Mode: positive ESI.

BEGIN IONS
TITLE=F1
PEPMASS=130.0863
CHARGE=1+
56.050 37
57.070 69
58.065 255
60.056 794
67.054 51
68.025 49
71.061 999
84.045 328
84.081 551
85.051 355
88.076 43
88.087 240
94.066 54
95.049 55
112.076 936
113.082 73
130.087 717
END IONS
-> Small ions: 112.076 C6H10NO+, 88.087 C3H10N3+, 84.081 C5H10N+, 84.045 C4H6NO+, 71.061 C3H7N2+, 67.054 C5H7+, 58.065 C3H8N+, 57.070 C4H9+. Often a marker: 84.081 (lysine or pipecolate immonium), 84.045 (glutamate or glutamine fragment); isomers are possible. tR 6.5 min.

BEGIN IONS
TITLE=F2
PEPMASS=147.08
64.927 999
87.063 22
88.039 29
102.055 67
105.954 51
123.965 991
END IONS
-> Likely inorganic or metal-containing ion. tR 6.5 min.

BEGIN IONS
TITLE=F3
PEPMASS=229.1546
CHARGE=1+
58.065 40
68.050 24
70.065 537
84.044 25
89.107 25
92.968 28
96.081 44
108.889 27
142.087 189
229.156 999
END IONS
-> Small ions: 96.081 C6H10N+, 70.065 C4H8N+, 58.065 C3H8N+. Often a marker: 70.065 (proline immonium); isomers are possible. tR 6.5 min.

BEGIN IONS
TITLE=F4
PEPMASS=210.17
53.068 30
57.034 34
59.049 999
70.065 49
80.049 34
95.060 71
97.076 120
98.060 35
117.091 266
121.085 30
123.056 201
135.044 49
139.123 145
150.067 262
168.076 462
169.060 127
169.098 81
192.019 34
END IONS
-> Small ions: 139.123 C8H15N2+, 97.076 C5H9N2+, 95.060 C5H7N2+. tR 6.5 min.

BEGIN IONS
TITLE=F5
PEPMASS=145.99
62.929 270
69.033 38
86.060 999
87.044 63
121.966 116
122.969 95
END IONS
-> Likely inorganic or metal-containing ion. A better scan would help confirm this. tR 6.5 min.

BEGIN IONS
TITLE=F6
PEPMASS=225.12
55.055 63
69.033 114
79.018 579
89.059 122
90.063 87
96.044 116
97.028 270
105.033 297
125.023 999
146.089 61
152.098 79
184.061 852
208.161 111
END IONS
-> Small ions: 89.059 C4H9O2+, 69.033 C4H5O+, 55.055 C4H7+. tR 6.6 min.

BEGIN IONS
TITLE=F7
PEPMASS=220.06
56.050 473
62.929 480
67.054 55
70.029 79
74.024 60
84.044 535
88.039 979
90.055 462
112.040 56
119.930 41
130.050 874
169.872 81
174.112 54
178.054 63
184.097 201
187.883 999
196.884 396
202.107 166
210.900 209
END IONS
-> Small ions: 130.050 C5H8NO3+, 112.040 C5H6NO2+, 88.039 C3H6NO2+, 84.044 C4H6NO+, 74.024 C2H4NO2+, 70.029 C3H4NO+, 67.054 C5H7+, 56.050 C3H6N+. Often a marker: 84.044 (glutamate or glutamine fragment); isomers are possible. tR 6.6 min.

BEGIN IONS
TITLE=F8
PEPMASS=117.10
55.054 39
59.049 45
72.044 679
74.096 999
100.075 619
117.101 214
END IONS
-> Small ions: 100.075 C5H10NO+. tR 6.6 min.

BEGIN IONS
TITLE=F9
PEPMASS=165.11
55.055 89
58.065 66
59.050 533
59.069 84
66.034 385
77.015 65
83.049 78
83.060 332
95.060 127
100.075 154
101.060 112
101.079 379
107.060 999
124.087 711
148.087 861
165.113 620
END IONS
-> Small ions: 83.060 C4H7N2+, 58.065 C3H8N+. tR 6.6 min.

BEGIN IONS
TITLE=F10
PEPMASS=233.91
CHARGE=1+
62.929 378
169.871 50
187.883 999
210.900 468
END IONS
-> Likely inorganic or metal-containing ion. tR 6.6 min.

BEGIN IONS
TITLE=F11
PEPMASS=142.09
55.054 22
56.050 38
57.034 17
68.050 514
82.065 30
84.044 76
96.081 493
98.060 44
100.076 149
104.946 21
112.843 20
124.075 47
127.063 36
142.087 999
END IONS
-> Unassigned. tR 6.6 min.

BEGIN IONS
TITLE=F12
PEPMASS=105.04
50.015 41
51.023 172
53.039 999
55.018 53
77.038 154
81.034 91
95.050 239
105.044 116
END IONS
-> Unassigned. tR 6.6 min.

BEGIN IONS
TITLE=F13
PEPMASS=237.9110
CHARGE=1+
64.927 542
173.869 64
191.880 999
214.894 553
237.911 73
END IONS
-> Likely inorganic or metal-containing ion. tR 6.6 min.

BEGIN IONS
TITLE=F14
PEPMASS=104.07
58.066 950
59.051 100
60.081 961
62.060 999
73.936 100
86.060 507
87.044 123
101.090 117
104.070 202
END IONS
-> Small ions: 87.044 C4H7O2+, 86.060 C4H8NO+, 62.060 C2H8NO+, 60.081 C3H10N+, 58.066 C3H8N+. tR 6.6 min.

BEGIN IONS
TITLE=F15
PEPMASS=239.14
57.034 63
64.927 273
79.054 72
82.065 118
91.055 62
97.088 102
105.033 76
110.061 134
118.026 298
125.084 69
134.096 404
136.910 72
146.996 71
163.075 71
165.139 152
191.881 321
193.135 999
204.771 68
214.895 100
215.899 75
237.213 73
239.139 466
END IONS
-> Small ions: 165.139 C10H17N2+, 134.096 C9H12N+, 82.065 C5H8N+, 79.054 C6H7+, 57.034 C3H5O+. tR 6.6 min.

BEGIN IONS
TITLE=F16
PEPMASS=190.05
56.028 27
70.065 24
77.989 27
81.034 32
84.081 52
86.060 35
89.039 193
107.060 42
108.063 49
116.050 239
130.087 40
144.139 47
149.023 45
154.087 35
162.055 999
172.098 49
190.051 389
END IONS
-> Small ions: 116.050 C8H6N+, 89.039 C7H5+. tR 6.6 min.

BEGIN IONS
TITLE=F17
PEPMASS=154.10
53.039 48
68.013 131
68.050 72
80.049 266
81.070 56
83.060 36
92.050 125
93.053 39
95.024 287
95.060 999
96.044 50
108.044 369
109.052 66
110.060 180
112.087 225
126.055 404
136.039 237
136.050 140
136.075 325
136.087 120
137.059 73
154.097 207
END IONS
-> Small ions: 81.070 C6H9+. tR 6.6 min.

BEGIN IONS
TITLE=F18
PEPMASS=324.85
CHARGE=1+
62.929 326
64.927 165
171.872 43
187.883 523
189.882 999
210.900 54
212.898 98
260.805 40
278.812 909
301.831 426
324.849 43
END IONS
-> Likely inorganic or metal-containing ion. tR 6.6 min.

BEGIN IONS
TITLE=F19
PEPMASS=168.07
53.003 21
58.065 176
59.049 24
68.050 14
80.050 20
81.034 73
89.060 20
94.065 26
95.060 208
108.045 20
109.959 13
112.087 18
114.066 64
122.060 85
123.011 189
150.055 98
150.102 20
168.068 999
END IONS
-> Small ions: 95.060 C5H7N2+, 94.065 C6H8N+, 89.060 C4H9O2+, 59.049 C3H7O+, 58.065 C3H8N+. tR 6.7 min.

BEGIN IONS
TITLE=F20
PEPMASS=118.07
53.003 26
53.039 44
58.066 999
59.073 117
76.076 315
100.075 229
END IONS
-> Small ions: 58.066 C3H8N+. tR 6.7 min.

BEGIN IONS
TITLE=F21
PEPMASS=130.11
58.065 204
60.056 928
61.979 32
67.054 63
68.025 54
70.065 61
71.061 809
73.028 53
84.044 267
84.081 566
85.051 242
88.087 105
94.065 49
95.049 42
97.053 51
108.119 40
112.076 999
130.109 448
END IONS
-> Small ions: 88.087 C3H10N3+, 84.081 C5H10N+, 71.061 C3H7N2+, 70.065 C4H8N+, 58.065 C3H8N+. Often a marker: 84.081 (lysine or pipecolate immonium); isomers are possible. tR 6.7 min.

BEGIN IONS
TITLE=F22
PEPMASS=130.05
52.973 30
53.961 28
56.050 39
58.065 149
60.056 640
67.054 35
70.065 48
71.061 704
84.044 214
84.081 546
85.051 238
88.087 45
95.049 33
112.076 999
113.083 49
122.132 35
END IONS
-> Small ions: 84.044 C4H6NO+, 58.065 C3H8N+. Often a marker: 84.044 (glutamate or glutamine fragment); isomers are possible. tR 6.7 min.

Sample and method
Species: Homo sapiens
Acquired on: Q Exactive
Clinical group: resistant hypertension patients
Method: pHILIC, Q Exactive, positive mode MS/MS
Extract: chloroform/methanol/water (1:3:1)
Smoking: ExSmoker
Material: urine
Dataset: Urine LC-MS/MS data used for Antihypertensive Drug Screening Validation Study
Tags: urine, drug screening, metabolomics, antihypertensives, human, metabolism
